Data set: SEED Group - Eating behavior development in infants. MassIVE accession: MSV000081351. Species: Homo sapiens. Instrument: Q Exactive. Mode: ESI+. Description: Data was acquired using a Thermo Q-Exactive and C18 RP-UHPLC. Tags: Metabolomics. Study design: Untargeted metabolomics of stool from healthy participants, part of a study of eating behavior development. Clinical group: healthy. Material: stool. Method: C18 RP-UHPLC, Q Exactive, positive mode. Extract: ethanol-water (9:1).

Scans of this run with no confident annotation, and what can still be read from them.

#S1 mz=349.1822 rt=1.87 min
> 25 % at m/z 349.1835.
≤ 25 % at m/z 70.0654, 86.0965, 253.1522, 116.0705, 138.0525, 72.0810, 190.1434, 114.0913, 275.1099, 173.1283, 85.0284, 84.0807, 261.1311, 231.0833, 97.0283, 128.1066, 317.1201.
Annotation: Low-mass fragments fit 128.1066 C7H14NO+, 116.0705 C5H10NO2+, 114.0913 C6H12NO+, 97.0283 C5H5O2+, 86.0965 C5H12N+, 85.0284 C4H5O2+, 84.0807 C5H10N+, 72.0810 C4H10N+, 70.0654 C4H8N+. Often a marker: 86.0965 (leucine or isoleucine immonium), 84.0807 (lysine or pipecolate immonium), 70.0654 (proline immonium); isomers are possible.

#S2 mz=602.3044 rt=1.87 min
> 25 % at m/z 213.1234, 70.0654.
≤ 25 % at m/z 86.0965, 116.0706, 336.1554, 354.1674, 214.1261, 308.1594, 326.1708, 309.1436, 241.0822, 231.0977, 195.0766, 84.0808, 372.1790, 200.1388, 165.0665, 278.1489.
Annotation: Low-mass fragments fit 116.0706 C5H10NO2+, 86.0965 C5H12N+, 70.0654 C4H8N+. Often a marker: 86.0965 (leucine or isoleucine immonium), 70.0654 (proline immonium); isomers are possible.

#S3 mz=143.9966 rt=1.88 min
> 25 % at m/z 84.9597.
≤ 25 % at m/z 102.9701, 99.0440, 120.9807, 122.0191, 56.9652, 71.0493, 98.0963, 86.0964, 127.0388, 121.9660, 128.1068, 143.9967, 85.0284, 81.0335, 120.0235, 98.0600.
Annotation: Reads as inorganic or metal-containing ion. A better scan would help confirm this.

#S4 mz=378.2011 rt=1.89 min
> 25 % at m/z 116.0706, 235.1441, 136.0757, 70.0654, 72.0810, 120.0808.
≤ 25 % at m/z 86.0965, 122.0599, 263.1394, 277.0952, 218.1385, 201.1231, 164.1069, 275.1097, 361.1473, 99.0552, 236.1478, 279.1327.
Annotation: Tentatively Tyr-Val-Pro, CC(C)C(NC(=O)C(N)Cc1ccc(O)cc1)C(=O)N1CCCC1C(=O)O or a related isomer (C19H27N3O5, [M+H]+). Likely class: Carboxylic acids and derivatives.
Peak assignments: 277.0952 = C14H15NO5+• | 263.1394 = C14H19N2O3+ | 235.1441 = C13H19N2O2+ | 218.1385 = C10H20NO4+ | 201.1231 = C9H17N2O3+ | 164.1069 = C10H14NO+ | 136.0757 = C8H10NO+ | 122.0599 = C7H8NO+ | 120.0808 = C8H10N+ | 116.0706 = C5H10NO2+ | 99.0552 = C4H7N2O+ | 86.0965 = C5H12N+ | 72.0810 = C4H10N+ | 70.0654 = C4H8N+
Possible structures for C19H27N3O5 [M+H]+ (probability): Val-Tyr-Pro, CC(C)C(N)C(=O)NC(Cc1ccc(O)cc1)C(=O)N1CCCC1C(=O)O, p=0.27 | Tyr-Val-Pro, CC(C)C(NC(=O)C(N)Cc1ccc(O)cc1)C(=O)N1CCCC1C(=O)O, p=0.20 | something else, p=0.53

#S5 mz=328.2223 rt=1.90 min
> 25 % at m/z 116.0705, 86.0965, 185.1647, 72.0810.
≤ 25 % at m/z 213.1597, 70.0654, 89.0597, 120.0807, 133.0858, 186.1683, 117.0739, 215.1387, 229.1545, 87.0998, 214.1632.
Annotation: Tentatively Leu-Val-Pro, CC(C)CC(N)C(=O)NC(C(=O)N1CCCC1C(=O)O)C(C)C or a related isomer (C16H29N3O4, [M+H]+). Likely class: Carboxylic acids and derivatives.
Peak assignments: 213.1597 = C11H21N2O2+ | 185.1647 = C10H21N2O+ | 116.0705 = C5H10NO2+ | 86.0965 = C5H12N+ | 72.0810 = C4H10N+ | 70.0654 = C4H8N+
Possible structures for C16H29N3O4 [M+H]+ (probability): Ile-Val-Pro, CCC(C)C(N)C(=O)NC(C(=O)N1CCCC1C(=O)O)C(C)C, p=0.10 | Val-Ile-Pro, CCC(C)C(NC(=O)C(N)C(C)C)C(=O)N1CCCC1C(=O)O, p=0.08 | Leu-Val-Pro, CC(C)CC(N)C(=O)NC(C(=O)N1CCCC1C(=O)O)C(C)C, p=0.06 | Val-Leu-Pro, CC(C)CC(NC(=O)C(N)C(C)C)C(=O)N1CCCC1C(=O)O, p=0.04 | something else, p=0.72

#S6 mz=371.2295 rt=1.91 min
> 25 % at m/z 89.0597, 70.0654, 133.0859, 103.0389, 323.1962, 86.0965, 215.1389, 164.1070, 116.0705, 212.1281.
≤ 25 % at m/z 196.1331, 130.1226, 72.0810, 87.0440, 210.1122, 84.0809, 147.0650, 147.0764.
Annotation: Tentative formulas, best first: C17H31N4O5+ (97% of fragment height). Low-mass fragments fit 164.1070 C10H14NO+, 147.0764 C5H11N2O3+, 147.0650 C6H11O4+, 130.1226 C7H16NO+, 116.0705 C5H10NO2+, 103.0389 C4H7O3+, 89.0597 C4H9O2+, 87.0440 C4H7O2+, 86.0965 C5H12N+, 84.0809 C5H10N+, 72.0810 C4H10N+, 70.0654 C4H8N+. Often a marker: 89.0597 (polyethylene glycol unit), 86.0965 (leucine or isoleucine immonium), 70.0654 (proline immonium); isomers are possible.

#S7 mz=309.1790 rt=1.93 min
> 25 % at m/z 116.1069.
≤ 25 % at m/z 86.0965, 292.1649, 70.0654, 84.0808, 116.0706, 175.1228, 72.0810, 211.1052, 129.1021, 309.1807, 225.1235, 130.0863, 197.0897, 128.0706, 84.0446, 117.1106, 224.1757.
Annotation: Ion C16H25N2O4+, likely [M+H]+ of C16H24N2O4; structure open.
Peak assignments: 309.1807 = C16H25N2O4+ precursor | 225.1235 = C11H17N2O3+ (loss of C5H8O) | 175.1228 = C11H15N2+ | 130.0863 = C6H12NO2+ | 129.1021 = C6H13N2O+ | 116.1069 = C6H14NO+ | 116.0706 = C5H10NO2+ | 86.0965 = C5H12N+ | 84.0808 = C5H10N+ | 72.0810 = C4H10N+ | 70.0654 = C4H8N+

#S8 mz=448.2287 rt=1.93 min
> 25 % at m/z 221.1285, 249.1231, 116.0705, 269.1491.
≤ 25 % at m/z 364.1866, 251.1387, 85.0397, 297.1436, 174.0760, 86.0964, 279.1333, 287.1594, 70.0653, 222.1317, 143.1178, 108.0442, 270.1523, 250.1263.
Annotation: Ion C19H34N3O9+, likely [M+H]+ of C19H33N3O9; structure open.
Peak assignments: 364.1866 = C18H26N3O5+ (loss of CH8O4) | 297.1436 = C14H21N2O5+ | 287.1594 = C13H23N2O5+ | 269.1491 = C13H21N2O4+ | 251.1387 = C13H19N2O3+ | 221.1285 = C12H17N2O2+ | 174.0760 = C7H12NO4+ | 143.1178 = C7H15N2O+ | 116.0705 = C5H10NO2+ | 108.0442 = C6H6NO+ | 86.0964 = C5H12N+ | 85.0397 = C3H5N2O+ | 70.0653 = C4H8N+
Possible structures for C19H33N3O9 [M+H]+ (probability): CC(C)CC(NC(=O)CNCC(=O)C(O)C(O)C(O)CO)C(=O)N1CCCC1C(=O)O (in silico), p=0.12 | CCC(C)C(NC(=O)CNCC(=O)C(O)C(O)C(O)CO)C(=O)N1CCCC1C(=O)O (in silico), p=0.05 | something else, p=0.83

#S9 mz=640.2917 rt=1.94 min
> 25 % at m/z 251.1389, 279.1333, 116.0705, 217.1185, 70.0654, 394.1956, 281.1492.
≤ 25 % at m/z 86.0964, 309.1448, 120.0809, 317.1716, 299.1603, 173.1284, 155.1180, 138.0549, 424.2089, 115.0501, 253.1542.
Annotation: Tentative formulas, best first: C26H46N3O15+ (100% of fragment height). Low-mass fragments fit 173.1284 C8H17N2O2+, 155.1180 C8H15N2O+, 138.0549 C7H8NO2+, 120.0809 C8H10N+, 116.0705 C5H10NO2+, 115.0501 C4H7N2O2+, 86.0964 C5H12N+, 70.0654 C4H8N+. Often a marker: 86.0964 (leucine or isoleucine immonium), 70.0654 (proline immonium); isomers are possible.

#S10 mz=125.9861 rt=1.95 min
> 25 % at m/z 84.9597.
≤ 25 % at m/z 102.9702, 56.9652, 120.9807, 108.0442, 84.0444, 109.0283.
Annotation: Probably not a sample metabolite as such: calcium adduct ion, CaC3H4NO2+.

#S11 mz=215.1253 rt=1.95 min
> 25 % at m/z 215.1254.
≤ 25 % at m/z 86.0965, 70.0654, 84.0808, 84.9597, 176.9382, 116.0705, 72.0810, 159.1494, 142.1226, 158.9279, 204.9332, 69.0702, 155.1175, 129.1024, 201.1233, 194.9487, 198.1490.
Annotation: Reads as inorganic or metal-containing ion. A better scan would help confirm this.

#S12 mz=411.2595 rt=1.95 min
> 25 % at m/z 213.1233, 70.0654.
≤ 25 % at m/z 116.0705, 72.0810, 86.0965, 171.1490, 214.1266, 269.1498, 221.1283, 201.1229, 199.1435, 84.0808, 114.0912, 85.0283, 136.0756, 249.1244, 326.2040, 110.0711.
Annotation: [M+H]+ of C20H34N4O5; probably CC(C)C(N)C(=O)NC(C(=O)N1CCCC1C(=O)N1CCCC1C(=O)O)C(C)C or a near isomer. Likely class: Polypeptides.
Peak assignments: 213.1233 = C10H17N2O3+ | 171.1490 = C9H19N2O+ | 116.0705 = C5H10NO2+ | 86.0965 = C5H12N+ | 72.0810 = C4H10N+ | 70.0654 = C4H8N+
Possible structures for C20H34N4O5 [M+H]+ (probability): CC(C)C(N)C(=O)NC(C(=O)N1CCCC1C(=O)N1CCCC1C(=O)O)C(C)C, p=0.75 | something else, p=0.25

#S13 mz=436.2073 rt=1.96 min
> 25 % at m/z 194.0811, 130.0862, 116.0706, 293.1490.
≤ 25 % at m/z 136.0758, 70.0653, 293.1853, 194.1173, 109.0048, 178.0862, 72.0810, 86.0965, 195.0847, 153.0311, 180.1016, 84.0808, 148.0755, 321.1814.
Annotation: Best ion formula, uncertain: C21H30N3O7+.
Peak assignments: 321.1814 = C17H25N2O4+ | 293.1853 = C16H25N2O3+ | 293.1490 = C15H21N2O4+ | 194.1173 = C11H16NO2+ | 194.0811 = C10H12NO3+ | 180.1016 = C10H14NO2+ | 178.0862 = C10H12NO2+ | 148.0755 = C9H10NO+ | 136.0758 = C8H10NO+ | 130.0862 = C6H12NO2+ | 116.0706 = C5H10NO2+ | 86.0965 = C5H12N+ | 84.0808 = C5H10N+ | 72.0810 = C4H10N+ | 70.0653 = C4H8N+

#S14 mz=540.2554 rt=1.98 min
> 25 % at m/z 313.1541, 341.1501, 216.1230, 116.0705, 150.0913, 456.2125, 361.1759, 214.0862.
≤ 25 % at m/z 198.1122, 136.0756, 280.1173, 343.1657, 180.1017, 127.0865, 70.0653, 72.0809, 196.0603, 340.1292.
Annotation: Ion C25H38N3O10+, likely [M+H]+ of C25H37N3O10; structure open. Likely class: Carboxylic acids and derivatives.
Peak assignments: 456.2125 = C24H30N3O6+ (loss of CH8O4) | 361.1759 = C19H25N2O5+ | 343.1657 = C19H23N2O4+ | 313.1541 = C18H21N2O3+ | 280.1173 = C14H18NO5+ | 216.1230 = C10H18NO4+ | 214.0862 = C13H12NO2+ | 198.1122 = C10H16NO3+ | 196.0603 = C9H10NO4+ | 180.1017 = C10H14NO2+ | 150.0913 = C9H12NO+ | 136.0756 = C8H10NO+ | 127.0865 = C6H11N2O+ | 116.0705 = C5H10NO2+ | 72.0809 = C4H10N+ | 70.0653 = C4H8N+
Possible structures for C25H37N3O10 [M+H]+ (probability): CC(C)C(NCC(=O)C(O)C(O)C(O)CO)C(=O)NC(Cc1ccc(O)cc1)C(=O)N1CCCC1C(=O)O (in silico), p=0.11 | CC(C)C(NC(=O)C(Cc1ccc(O)cc1)NCC(=O)C(O)C(O)C(O)CO)C(=O)N1CCCC1C(=O)O (in silico), p=0.06 | something else, p=0.83

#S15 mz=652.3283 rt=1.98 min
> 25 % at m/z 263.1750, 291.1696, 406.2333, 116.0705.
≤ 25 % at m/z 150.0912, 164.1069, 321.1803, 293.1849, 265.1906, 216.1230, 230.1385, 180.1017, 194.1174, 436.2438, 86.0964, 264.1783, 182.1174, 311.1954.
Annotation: Tentative formulas, best first: C28H50N3O14+ (97% of fragment height). Low-mass fragments fit 164.1069 C10H14NO+, 150.0912 C9H12NO+, 116.0705 C5H10NO2+, 86.0964 C5H12N+.

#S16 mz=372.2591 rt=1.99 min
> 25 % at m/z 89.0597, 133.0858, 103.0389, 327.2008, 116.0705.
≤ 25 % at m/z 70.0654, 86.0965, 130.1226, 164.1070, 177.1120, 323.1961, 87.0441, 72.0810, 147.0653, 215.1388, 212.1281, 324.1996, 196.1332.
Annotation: Best ion formula, uncertain: C16H38NO8+.
Peak assignments: 327.2008 = C14H31O8+ (loss of C2H7N) | 196.1332 = C11H18NO2+ | 177.1120 = C8H17O4+ | 164.1070 = C10H14NO+ | 147.0653 = C6H11O4+ | 103.0389 = C4H7O3+ | 89.0597 = C4H9O2+ | 87.0441 = C4H7O2+

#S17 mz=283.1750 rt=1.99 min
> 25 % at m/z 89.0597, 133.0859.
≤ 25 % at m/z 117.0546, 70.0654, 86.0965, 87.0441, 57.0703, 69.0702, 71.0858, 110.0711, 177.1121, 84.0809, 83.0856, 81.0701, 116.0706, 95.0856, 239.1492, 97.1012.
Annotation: Low-mass fragments fit 116.0706 C5H10NO2+, 110.0711 C5H8N3+, 89.0597 C4H9O2+, 86.0965 C5H12N+, 84.0809 C5H10N+, 83.0856 C6H11+, 81.0701 C6H9+, 71.0858 C5H11+, 70.0654 C4H8N+, 69.0702 C5H9+, 57.0703 C4H9+. Often a marker: 89.0597 (polyethylene glycol unit), 70.0654 (proline immonium); isomers are possible.

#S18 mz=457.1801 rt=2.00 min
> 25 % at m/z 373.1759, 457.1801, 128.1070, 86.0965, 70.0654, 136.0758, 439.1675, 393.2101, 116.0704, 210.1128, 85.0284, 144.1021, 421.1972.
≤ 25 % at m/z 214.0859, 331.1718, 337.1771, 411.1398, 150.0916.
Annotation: Tentative formulas, best first: C20H29N2O10+ (81% of fragment height). Low-mass fragments fit 150.0916 C9H12NO+, 144.1021 C7H14NO2+, 136.0758 C8H10NO+, 128.1070 C7H14NO+, 116.0704 C5H10NO2+, 86.0965 C5H12N+, 85.0284 C4H5O2+, 70.0654 C4H8N+. Often a marker: 136.0758 (tyrosine immonium), 86.0965 (leucine or isoleucine immonium), 70.0654 (proline immonium); isomers are possible.

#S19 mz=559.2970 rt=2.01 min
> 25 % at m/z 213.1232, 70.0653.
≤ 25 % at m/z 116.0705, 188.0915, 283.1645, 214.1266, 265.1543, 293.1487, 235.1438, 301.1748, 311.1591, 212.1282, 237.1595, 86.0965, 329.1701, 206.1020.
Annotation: Tentative formulas, best first: C25H43N4O10+ (94% of fragment height). Low-mass fragments fit 116.0705 C5H10NO2+, 70.0653 C4H8N+. Often a marker: 70.0653 (proline immonium); isomers are possible.

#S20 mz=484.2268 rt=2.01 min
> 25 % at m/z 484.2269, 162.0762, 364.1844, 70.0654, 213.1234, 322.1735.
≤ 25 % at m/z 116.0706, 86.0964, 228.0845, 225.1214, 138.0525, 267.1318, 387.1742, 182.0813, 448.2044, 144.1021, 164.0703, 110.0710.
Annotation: Ion C20H35N3NaO9+, likely [M+Na]+ of C20H35N3O9; structure open.
Peak assignments: 484.2269 = C20H35N3NaO9+ precursor | 387.1742 = C15H28N2NaO8+ (loss of C5H7NO) | 364.1844 = C16H27N3NaO5+ | 322.1735 = C14H25N3NaO4+ | 267.1318 = C11H20N2NaO4+ | 228.0845 = C8H15NNaO5+ | 225.1214 = C9H18N2NaO3+ | 213.1234 = C10H17N2O3+ | 182.0813 = C9H12NO3+ | 164.0703 = C9H10NO2+ | 162.0762 = C6H12NO4+ | 144.1021 = C7H14NO2+ | 138.0525 = C5H9NNaO2+ | 116.0706 = C5H10NO2+ | 110.0710 = C5H8N3+ | 86.0964 = C5H12N+ | 70.0654 = C4H8N+
Possible structures for C20H35N3O9 [M+Na]+ (probability): CC(C)CC(NC(=O)C(C)NCC(=O)C(O)C(O)C(O)CO)C(=O)N1CCCC1C(=O)O (in silico), p=0.11 | something else, p=0.89

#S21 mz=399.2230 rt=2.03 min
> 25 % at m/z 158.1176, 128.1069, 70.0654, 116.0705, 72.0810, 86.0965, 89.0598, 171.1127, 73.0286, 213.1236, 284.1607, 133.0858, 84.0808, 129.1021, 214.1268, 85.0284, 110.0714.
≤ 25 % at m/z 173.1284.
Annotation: Best ion formula, uncertain: C18H31N4O6+. This ion alone may not settle the call.
Peak assignments: 284.1607 = C13H22N3O4+ | 213.1236 = C10H17N2O3+ | 173.1284 = C8H17N2O2+ | 171.1127 = C8H15N2O2+ | 158.1176 = C8H16NO2+ | 129.1021 = C6H13N2O+ | 128.1069 = C7H14NO+ | 116.0705 = C5H10NO2+ | 110.0714 = C5H8N3+ | 89.0598 = C4H9O2+ | 86.0965 = C5H12N+ | 85.0284 = C4H5O2+ | 84.0808 = C5H10N+ | 73.0286 = C3H5O2+ | 72.0810 = C4H10N+ | 70.0654 = C4H8N+

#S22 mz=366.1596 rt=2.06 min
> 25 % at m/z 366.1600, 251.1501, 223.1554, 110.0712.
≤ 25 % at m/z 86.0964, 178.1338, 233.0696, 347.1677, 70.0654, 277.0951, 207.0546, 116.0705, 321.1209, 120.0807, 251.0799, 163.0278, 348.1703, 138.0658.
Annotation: Low-mass fragments fit 138.0658 C6H8N3O+, 120.0807 C8H10N+, 116.0705 C5H10NO2+, 110.0712 C5H8N3+, 86.0964 C5H12N+, 70.0654 C4H8N+. Often a marker: 110.0712 (histidine immonium), 86.0964 (leucine or isoleucine immonium), 70.0654 (proline immonium); isomers are possible.

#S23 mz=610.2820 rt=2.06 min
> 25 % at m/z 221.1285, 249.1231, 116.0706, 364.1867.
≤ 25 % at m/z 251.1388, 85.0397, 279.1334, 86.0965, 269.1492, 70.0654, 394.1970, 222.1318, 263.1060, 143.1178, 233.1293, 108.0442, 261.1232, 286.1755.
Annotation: Tentative formulas, best first: C26H40N7O10+ (97% of fragment height). Low-mass fragments fit 143.1178 C7H15N2O+, 116.0706 C5H10NO2+, 86.0965 C5H12N+, 85.0397 C3H5N2O+, 70.0654 C4H8N+.

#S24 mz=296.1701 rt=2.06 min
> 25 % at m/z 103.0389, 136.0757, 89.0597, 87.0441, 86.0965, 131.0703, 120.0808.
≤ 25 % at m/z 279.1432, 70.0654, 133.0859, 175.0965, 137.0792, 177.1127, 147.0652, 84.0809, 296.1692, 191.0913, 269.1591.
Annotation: Best ion formula, uncertain: C12H26NO7+.
Peak assignments: 296.1692 = C12H26NO7+ precursor | 279.1432 = C12H23O7+ (loss of NH3) | 269.1591 = C11H25O7+ (loss of HCN) | 191.0913 = C8H15O5+ | 177.1127 = C8H17O4+ | 175.0965 = C8H15O4+ | 147.0652 = C6H11O4+ | 131.0703 = C6H11O3+ | 103.0389 = C4H7O3+ | 89.0597 = C4H9O2+ | 87.0441 = C4H7O2+

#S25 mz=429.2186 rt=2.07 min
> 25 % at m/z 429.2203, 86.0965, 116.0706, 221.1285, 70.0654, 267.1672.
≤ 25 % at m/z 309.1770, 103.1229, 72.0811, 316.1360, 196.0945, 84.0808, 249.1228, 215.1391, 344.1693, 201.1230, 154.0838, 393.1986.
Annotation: Best ion formula, uncertain: C18H34N2NaO8+. A better scan would help confirm this.
Peak assignments: 429.2203 = C18H34N2NaO8+ precursor | 344.1693 = C16H26NO7+ (loss of C2H8NNaO) | 316.1360 = C12H23NNaO7+ | 267.1672 = C12H24N2NaO3+ | 221.1285 = C12H17N2O2+ | 215.1391 = C10H19N2O3+ | 201.1230 = C9H17N2O3+ | 196.0945 = C8H15NNaO3+ | 154.0838 = C6H13NNaO2+ | 116.0706 = C5H10NO2+ | 103.1229 = C5H15N2+ | 86.0965 = C5H12N+ | 84.0808 = C5H10N+ | 72.0811 = C4H10N+ | 70.0654 = C4H8N+
